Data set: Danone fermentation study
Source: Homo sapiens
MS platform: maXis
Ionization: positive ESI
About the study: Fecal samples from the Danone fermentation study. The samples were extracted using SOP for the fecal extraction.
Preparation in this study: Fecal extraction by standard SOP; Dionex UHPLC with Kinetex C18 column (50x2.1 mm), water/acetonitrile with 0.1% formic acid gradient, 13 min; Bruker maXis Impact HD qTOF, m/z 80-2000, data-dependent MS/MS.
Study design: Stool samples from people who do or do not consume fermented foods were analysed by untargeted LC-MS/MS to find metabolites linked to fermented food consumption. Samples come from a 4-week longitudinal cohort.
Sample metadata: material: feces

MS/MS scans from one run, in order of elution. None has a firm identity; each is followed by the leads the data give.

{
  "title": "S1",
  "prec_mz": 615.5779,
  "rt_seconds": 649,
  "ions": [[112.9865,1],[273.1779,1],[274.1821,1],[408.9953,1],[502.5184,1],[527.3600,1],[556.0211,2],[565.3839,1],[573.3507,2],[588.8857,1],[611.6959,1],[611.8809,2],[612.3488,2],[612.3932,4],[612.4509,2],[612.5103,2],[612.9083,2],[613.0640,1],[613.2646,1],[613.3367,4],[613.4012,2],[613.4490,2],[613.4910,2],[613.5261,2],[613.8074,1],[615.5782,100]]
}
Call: Ion formula probably C38H76N2NaO2+. This ion alone may not settle the call.

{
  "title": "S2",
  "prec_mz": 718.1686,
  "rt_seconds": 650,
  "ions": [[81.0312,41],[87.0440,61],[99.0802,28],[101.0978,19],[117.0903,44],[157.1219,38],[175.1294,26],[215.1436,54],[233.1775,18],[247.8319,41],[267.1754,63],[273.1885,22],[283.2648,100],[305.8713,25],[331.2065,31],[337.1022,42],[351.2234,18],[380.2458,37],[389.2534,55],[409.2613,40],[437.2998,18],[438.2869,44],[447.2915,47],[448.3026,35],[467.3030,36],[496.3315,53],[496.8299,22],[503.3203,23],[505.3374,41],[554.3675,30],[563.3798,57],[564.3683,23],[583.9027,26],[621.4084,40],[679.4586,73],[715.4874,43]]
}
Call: Fragments with one fitting formula: 157.1219 C9H17O2+, 99.0802 C6H11O+, 87.0440 C4H7O2+. Formula: undetermined. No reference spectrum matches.

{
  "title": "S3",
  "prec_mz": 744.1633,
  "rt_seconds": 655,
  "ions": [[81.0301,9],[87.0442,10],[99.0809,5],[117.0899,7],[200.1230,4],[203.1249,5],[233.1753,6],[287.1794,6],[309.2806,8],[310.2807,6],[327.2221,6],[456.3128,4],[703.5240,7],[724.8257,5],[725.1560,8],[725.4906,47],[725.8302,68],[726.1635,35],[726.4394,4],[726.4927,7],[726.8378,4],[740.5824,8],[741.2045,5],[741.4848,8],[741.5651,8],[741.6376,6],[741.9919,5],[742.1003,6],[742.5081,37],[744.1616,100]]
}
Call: Fragments with one fitting formula: 99.0809 C6H11O+, 87.0442 C4H7O2+. Formula: undetermined. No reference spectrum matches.

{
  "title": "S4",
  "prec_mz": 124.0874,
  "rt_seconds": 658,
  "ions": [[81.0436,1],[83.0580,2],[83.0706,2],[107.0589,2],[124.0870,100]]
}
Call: Ion formula probably C6H10N3+. This scan alone may not settle the call.

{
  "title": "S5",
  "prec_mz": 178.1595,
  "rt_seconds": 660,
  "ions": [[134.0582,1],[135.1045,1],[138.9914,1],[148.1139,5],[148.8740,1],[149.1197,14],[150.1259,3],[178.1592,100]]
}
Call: Ion C12H20N+, likely [M+H]+ of C12H19N; structure open. This scan alone may not settle the call. Confidence 0.91.
Peaks: 149.1197 C10H15N+• | 178.1592 C12H20N+ precursor

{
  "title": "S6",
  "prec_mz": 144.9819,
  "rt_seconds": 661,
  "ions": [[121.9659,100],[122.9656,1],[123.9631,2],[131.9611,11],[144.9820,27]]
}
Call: Likely inorganic or metal-containing ion. Confidence 0.80.

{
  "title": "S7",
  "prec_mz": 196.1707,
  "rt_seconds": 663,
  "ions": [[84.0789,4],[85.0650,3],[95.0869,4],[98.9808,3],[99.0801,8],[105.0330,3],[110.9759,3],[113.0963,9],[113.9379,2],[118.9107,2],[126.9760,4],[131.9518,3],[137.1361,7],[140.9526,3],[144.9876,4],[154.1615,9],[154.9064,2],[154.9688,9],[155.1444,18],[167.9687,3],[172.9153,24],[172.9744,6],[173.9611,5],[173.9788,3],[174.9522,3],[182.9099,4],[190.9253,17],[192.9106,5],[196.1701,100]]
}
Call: Fragments with one fitting formula: 113.0963 C7H13O+, 99.0801 C6H11O+, 85.0650 C5H9O+. Formula: undetermined. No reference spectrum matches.

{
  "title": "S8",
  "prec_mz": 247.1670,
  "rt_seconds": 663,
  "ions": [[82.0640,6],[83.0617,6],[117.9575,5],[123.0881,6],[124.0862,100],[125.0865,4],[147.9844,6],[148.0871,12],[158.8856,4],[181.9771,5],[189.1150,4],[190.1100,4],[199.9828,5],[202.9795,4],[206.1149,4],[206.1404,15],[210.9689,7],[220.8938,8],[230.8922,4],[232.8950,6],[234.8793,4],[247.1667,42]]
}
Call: Ion formula probably C12H19N6+. This scan alone may not settle the call. Confidence 0.83.
Peaks: 124.0862 C6H10N3+ (C6H9N3 lost) | 148.0871 C8H10N3+ (C4H9N3 lost) | 206.1404 C10H16N5+ (C2H3N lost) | 247.1667 C12H19N6+ precursor

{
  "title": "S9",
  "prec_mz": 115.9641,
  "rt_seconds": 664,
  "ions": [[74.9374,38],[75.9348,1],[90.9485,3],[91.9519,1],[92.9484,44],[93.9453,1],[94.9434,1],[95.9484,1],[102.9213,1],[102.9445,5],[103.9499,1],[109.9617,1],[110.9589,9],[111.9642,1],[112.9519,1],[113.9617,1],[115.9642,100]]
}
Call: Likely inorganic or metal-containing ion. Confidence 0.80.

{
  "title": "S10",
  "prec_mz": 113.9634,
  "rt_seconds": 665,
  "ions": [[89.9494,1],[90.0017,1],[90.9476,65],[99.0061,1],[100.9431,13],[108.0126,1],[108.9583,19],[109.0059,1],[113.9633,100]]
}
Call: Likely inorganic or metal-containing ion. Confidence 0.80.

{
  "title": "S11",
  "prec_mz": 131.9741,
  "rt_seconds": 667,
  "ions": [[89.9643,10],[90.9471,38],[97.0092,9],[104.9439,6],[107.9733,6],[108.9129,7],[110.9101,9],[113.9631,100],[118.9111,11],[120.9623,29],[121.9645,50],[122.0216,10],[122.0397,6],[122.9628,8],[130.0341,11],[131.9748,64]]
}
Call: Likely inorganic or metal-containing ion. Confidence 0.80.

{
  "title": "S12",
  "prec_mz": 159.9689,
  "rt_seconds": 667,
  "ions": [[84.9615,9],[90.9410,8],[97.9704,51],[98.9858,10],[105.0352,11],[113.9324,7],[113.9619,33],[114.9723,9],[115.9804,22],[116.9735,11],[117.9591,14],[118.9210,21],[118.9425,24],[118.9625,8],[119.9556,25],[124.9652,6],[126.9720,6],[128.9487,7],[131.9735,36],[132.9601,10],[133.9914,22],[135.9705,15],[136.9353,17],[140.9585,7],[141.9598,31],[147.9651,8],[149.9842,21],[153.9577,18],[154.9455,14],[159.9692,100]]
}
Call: Likely inorganic or metal-containing ion. Confidence 0.65.

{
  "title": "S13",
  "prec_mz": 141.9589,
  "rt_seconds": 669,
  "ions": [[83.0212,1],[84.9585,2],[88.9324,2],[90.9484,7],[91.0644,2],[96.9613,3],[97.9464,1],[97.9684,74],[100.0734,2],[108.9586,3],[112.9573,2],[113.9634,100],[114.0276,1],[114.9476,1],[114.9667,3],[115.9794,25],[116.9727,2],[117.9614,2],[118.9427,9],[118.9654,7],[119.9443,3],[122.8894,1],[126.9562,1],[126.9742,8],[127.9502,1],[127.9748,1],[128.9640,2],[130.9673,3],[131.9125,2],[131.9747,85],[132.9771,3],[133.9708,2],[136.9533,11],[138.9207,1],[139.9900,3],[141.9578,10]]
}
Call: Likely inorganic or metal-containing ion. Confidence 0.80.

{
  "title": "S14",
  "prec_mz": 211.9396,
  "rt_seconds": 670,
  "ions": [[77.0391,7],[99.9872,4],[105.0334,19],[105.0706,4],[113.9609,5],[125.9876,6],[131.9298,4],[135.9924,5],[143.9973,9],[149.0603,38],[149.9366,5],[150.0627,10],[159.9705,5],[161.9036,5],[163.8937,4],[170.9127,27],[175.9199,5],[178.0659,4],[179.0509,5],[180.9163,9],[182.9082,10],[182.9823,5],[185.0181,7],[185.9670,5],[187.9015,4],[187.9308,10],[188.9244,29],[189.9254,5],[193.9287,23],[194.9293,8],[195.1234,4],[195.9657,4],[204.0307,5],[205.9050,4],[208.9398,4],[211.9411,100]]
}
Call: Likely inorganic or metal-containing ion. Confidence 0.65.

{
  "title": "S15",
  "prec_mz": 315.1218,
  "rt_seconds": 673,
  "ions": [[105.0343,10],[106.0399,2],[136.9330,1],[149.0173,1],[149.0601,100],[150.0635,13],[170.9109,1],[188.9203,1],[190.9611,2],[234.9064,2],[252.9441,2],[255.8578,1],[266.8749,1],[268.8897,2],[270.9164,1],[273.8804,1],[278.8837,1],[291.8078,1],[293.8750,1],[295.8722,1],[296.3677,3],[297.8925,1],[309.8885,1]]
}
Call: Likely Diethylene glycol dibenzoate, O=C(OCCOCCOC(=O)c1ccccc1)c1ccccc1 (C18H18O5, [M+H]+). This scan alone may not settle the call. Confidence 0.82.
Peaks: 105.0343 C7H5O+ benzoyl | 149.0601 C9H9O2+ (*CCOC(=O)c1ccccc1)
Structure candidates for C18H18O5 [M+H]+, most likely first: 82% Diethylene glycol dibenzoate, O=C(OCCOCCOC(=O)c1ccccc1)c1ccccc1 | 18% something else
